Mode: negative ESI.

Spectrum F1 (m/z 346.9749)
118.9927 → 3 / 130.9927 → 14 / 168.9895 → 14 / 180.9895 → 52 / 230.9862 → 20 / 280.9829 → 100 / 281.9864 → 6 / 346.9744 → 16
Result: Reads as inorganic or metal-containing ion. Estimated probability 0.80. Collision energy 30.

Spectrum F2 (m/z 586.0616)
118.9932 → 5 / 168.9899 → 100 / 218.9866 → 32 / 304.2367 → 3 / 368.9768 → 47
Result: Reads as inorganic or metal-containing ion. Estimated probability 0.80. Collision energy 30.

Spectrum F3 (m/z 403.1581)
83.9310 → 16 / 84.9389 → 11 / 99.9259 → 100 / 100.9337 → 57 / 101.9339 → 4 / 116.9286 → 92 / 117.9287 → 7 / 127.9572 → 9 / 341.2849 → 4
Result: Likely iron adduct ion: FeC18H34NO3Cl-. Estimated probability 0.53. Collision energy 50.

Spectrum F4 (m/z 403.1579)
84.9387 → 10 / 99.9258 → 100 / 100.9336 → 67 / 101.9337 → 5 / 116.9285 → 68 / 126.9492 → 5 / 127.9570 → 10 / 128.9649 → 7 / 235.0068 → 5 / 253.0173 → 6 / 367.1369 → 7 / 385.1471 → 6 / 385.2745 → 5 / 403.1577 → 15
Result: Likely iron adduct ion: FeC18H34NO3Cl-. Estimated probability 0.53. Collision energy 30.

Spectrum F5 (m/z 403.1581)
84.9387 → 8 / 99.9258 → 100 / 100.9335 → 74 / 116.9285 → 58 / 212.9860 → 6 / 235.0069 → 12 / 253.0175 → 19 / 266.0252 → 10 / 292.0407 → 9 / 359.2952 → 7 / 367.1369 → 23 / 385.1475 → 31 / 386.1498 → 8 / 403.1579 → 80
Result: Likely iron adduct ion: FeC18H34NO3Cl-. Estimated probability 0.53. Collision energy 25.

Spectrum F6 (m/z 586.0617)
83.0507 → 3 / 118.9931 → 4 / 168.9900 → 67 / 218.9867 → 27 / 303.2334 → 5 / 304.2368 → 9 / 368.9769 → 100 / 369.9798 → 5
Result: Reads as inorganic or metal-containing ion. Estimated probability 0.80. Collision energy 25.

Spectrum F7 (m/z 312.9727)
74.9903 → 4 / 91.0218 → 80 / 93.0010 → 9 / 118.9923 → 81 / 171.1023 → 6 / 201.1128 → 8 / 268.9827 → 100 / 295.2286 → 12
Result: Neutral losses: CO2 to 268.9827. Tentative formulas, best first: C8H10ClN2O5S2- (62% of fragment height). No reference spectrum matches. Collision energy 25.

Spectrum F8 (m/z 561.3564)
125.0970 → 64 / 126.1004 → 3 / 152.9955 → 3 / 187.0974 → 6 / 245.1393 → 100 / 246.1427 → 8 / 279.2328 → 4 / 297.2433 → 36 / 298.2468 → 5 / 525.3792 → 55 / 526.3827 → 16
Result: Neutral losses: HCl to 525.3792. Low-mass fragments fit 125.0970 C8H13O-. Formula: undetermined. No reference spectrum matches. Collision energy 25.

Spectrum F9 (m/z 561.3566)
78.9587 → 40 = O3P- / 97.0656 → 14 = C6H9O- / 123.0812 → 7 = C8H11O- / 125.0969 → 100 = C8H13O- / 126.1002 → 6 / 152.9955 → 22 = C3H6O5P- / 187.0972 → 34 = C9H15O4- / 245.1393 → 8 = C12H21O5- / 279.2327 → 8 = C18H31O2- / 281.2485 → 5 = C18H33O2- / 297.2432 → 19 = C18H33O3- / 498.4757 → 7 / 499.4875 → 15 / 543.4774 → 9
Result: A weak lead: PA 26:1, C29H55O8P, [M-H]-. Estimated probability 0.57. Collision energy 50.

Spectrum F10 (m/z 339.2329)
163.1130 → 100 = C11H15O- / 164.1166 → 10 / 183.0127 → 4
Result: [M-H]- of C23H32O2; best candidate, uncertain: 2,2`-Methylenebis(6-tert-butyl-p-cresol), Cc1cc(Cc2cc(C)cc(C(C)(C)C)c2O)c(O)c(C(C)(C)C)c1. Likely class: Benzene and substituted derivatives. Estimated probability 0.51. Collision energy 50.
Ranked candidates for C23H32O2 [M-H]-: 2,2`-Methylenebis(6-tert-butyl-p-cresol), Cc1cc(Cc2cc(C)cc(C(C)(C)C)c2O)c(O)c(C(C)(C)C)c1: 51% | Cc1ccc(C(C)(C)C)c(Cc2c(C(C)(C)C)ccc(C)c2O)c1O: 5% | Cc1cc(O)c(Cc2c(O)cc(C)cc2C(C)(C)C)c(C(C)(C)C)c1: 4% | Cc1cc(O)c(C(C)(C)C)cc1Cc1cc(C(C)(C)C)c(O)cc1C: 4% | Cc1cc(O)c(Cc2cc(C(C)(C)C)c(C)cc2O)cc1C(C)(C)C: 4% | none of these: 32%

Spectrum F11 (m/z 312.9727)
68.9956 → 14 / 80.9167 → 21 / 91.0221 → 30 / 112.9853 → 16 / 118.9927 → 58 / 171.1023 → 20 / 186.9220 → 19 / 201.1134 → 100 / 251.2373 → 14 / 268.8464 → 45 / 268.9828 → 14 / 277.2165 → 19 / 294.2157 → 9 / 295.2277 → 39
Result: Neutral losses: CO2 to 268.9828. Formula: undetermined. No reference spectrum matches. Collision energy 30.

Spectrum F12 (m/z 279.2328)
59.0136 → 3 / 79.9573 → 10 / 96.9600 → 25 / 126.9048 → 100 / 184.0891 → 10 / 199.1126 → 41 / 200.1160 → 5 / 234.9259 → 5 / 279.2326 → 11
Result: Best ion formula, uncertain: C18H31O2-. May be an in-source fragment. Some main peaks are unassigned, so the spectrum may be mixed. Collision energy 50.

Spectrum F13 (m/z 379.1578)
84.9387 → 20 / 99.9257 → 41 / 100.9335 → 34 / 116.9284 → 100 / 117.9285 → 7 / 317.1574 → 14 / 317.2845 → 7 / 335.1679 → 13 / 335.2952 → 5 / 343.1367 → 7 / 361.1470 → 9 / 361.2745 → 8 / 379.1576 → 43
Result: Reads as metal adduct ion. Estimated probability 0.55. Collision energy 30.

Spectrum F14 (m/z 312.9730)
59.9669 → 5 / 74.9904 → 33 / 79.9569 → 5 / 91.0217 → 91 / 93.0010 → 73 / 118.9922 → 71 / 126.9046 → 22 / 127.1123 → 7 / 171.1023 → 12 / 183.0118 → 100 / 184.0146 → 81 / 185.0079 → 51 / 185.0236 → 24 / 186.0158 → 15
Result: Formula: undetermined. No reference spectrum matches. Collision energy 50.

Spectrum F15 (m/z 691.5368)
201.1131 → 3 / 645.5308 → 100 = C37H73O8- (loss of CH2O2) / 646.5335 → 28
Result: Best ion formula, uncertain: C38H75O10-. Another ion of the same compound would help confirm this. Estimated probability 0.78. Collision energy 20.

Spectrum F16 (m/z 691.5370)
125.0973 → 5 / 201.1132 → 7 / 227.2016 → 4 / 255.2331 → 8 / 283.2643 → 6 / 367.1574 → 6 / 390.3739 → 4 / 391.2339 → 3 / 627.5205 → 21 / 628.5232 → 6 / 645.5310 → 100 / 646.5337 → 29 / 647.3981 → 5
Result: Reads as inorganic or metal-containing ion. Estimated probability 0.80. Collision energy 30.

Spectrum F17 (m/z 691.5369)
78.9594 → 15 / 125.0973 → 8 = C8H13O- / 171.1027 → 3 / 255.2334 → 4 = C16H31O2- / 281.2487 → 5 = C18H33O2- / 283.2643 → 4 / 313.2567 → 5 / 331.2673 → 9 / 373.2236 → 5 = C19H33O7- / 391.2341 → 43 = C19H35O8- / 392.2361 → 6 / 609.5097 → 5 = C37H69O6- (loss of CH6O4) / 627.5204 → 100 = C37H71O7- (loss of CH2O2 + H2O) / 628.5229 → 26
Result: Best ion formula, uncertain: C38H75O10-. Another ion of the same compound would help confirm this. Estimated probability 0.78. Collision energy 50.

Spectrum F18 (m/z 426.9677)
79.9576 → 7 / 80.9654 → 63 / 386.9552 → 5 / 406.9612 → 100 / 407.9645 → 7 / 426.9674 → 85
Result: Reads as inorganic or metal-containing ion. Estimated probability 0.80. Collision energy 30.

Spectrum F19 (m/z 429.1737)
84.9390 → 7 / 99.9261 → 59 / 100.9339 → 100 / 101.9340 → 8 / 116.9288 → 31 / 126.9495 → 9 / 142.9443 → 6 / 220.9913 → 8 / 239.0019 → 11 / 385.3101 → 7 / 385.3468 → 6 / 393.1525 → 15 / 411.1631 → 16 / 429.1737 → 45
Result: Neutral losses: H2O to 411.1631, 2 H2O to 393.1525. Formula: undetermined. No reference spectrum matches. Collision energy 25.

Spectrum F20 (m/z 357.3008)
255.2327 → 1 = C16H31O2- / 292.9824 → 1 / 357.3005 → 100 = C21H41O4- (precursor)
Result: Likely formula C21H42O4 ([M-H]-, ion C21H41O4-). A better scan would help confirm this. Estimated probability 0.74. Collision energy 10.

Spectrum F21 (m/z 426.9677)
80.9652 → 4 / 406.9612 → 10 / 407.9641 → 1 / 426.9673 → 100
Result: Reads as inorganic or metal-containing ion. Estimated probability 0.80. Collision energy 20.

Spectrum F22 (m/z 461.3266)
175.1490 → 4 / 219.1391 → 5 = C14H19O2- / 241.1808 → 100 = C14H25O3- / 242.1841 → 9 / 417.3370 → 22 = C27H45O3- (loss of CO2) / 418.3418 → 4 / 461.3270 → 50 = C28H45O5- (precursor)
Result: Best ion formula, uncertain: C28H45O5-. Estimated probability 0.77. Collision energy 25.
Ranked candidates for C28H46O5 [M-H]-: CC(=CCC(C)C1CCC2C3C(O)CC4CC(O)CCC4(C)C3CC(O)C12C)C(C)C(=O)O: 16% | CC(C)CCCC(C)C1CCC2C3CCC(=O)C(C)(CC(CC(=O)O)C(=O)O)C3CCC12C: 8% | CC(C)C(=CCC(C)C1CCC2C3C(O)CC4CC(O)CCC4(C)C3CC(O)C12C)C(=O)O: 4% | none of these: 72%

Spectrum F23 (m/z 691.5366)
645.5305 → 100 = C37H73O8- (loss of CH2O2) / 646.5329 → 27 / 691.5367 → 60 = C38H75O10- (precursor)
Result: Best ion formula, uncertain: C38H75O10-. Another ion of the same compound would help confirm this. Estimated probability 0.78. Collision energy 10.

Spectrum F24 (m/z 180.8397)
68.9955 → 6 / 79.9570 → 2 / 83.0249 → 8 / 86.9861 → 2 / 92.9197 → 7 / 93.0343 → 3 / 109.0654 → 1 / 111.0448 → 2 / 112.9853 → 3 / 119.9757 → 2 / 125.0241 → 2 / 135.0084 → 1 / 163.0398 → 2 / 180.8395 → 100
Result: Formula: undetermined. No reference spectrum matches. Collision energy 30.

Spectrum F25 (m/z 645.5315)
78.9592 → 4 / 140.0120 → 4 / 168.0431 → 9 = C8H8O4-• / 227.2013 → 2 / 297.2433 → 2 / 390.3738 → 4 / 391.2341 → 11 = C19H35O8- / 627.5204 → 63 = C37H71O7- (loss of H2O) / 628.5229 → 15 / 645.5312 → 100 = C37H73O8- (precursor)
Result: Tentatively cycloheptatriacontane-1,1,2,2,3,3,4,4-octol, OC1(O)CCCCCCCCCCCCCCCCCCCCCCCCCCCCCCCCCC(O)(O)C(O)(O)C1(O)O or a related isomer (C37H74O8, [M-H]-). Estimated probability 0.51. Collision energy 30.
Ranked candidates for C37H74O8 [M-H]-: cycloheptatriacontane-1,1,2,2,3,3,4,4-octol, OC1(O)CCCCCCCCCCCCCCCCCCCCCCCCCCCCCCCCCC(O)(O)C(O)(O)C1(O)O: 41% | none of these: 59%

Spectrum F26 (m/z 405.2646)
91.0191 → 13 / 92.0269 → 100 = C6H4O-• / 106.0425 → 8 / 119.0140 → 11 / 120.0218 → 16 = C7H4O2-• / 149.0245 → 5 = C8H5O3- / 163.0037 → 51 / 191.0715 → 6 = C11H11O3- / 203.1442 → 32 = C14H19O- / 219.1028 → 7 = C13H15O3- / 247.1341 → 54 = C15H19O3- / 248.1375 → 6 / 249.1498 → 18 = C15H21O3- / 405.2646 → 24 = C24H37O5- (precursor)
Result: Tentatively bis(2-ethylhexyl) 4-hydroxybenzene-1,2-dicarboxylate, CCCCC(CC)COC(=O)c1ccc(O)cc1C(=O)OCC(CC)CCCC or a related isomer (C24H38O5, [M-H]-). Estimated probability 0.51. Collision energy 50.
Ranked candidates for C24H38O5 [M-H]-: bis(2-ethylhexyl) 4-hydroxybenzene-1,2-dicarboxylate, CCCCC(CC)COC(=O)c1ccc(O)cc1C(=O)OCC(CC)CCCC: 28% | dioctyl 4-hydroxybenzene-1,2-dicarboxylate, CCCCCCCCOC(=O)c1ccc(O)cc1C(=O)OCCCCCCCC (in silico): 3% | none of these: 69%

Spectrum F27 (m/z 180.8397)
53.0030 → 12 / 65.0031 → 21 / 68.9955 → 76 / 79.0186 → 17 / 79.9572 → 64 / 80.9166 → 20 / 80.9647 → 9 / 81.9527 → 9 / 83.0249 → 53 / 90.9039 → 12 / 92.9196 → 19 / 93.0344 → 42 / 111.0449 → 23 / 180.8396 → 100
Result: Formula: undetermined. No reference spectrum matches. Collision energy 50.

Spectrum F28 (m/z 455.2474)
96.9605 → 3 = HO4S- / 152.9962 → 2 / 227.2022 → 1 = C14H27O2- / 455.2469 → 100 = C24H39O6S- (precursor)
Result: [M-H]- of C24H40O6S; probably SLCA - Sulfolithocholic acid, CC(CCC(=O)O)C1CCC2C3CCC4CC(OS(=O)(=O)O)CCC4(C)C3CCC12C or a near isomer. Estimated probability 0.72. Collision energy 30.
Ranked candidates for C24H40O6S [M-H]-: SLCA - Sulfolithocholic acid, CC(CCC(=O)O)C1CCC2C3CCC4CC(OS(=O)(=O)O)CCC4(C)C3CCC12C: 38% | none of these: 62%

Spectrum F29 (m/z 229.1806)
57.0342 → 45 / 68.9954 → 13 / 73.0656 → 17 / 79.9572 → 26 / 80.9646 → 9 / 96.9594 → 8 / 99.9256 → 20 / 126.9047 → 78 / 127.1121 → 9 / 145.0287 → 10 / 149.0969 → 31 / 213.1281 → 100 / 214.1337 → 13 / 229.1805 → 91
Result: Best ion formula, uncertain: C13H25O3-. Some main peaks are unassigned, so the spectrum may be mixed. Collision energy 50.

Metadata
Organism listed for the study: Homo sapiens
Title: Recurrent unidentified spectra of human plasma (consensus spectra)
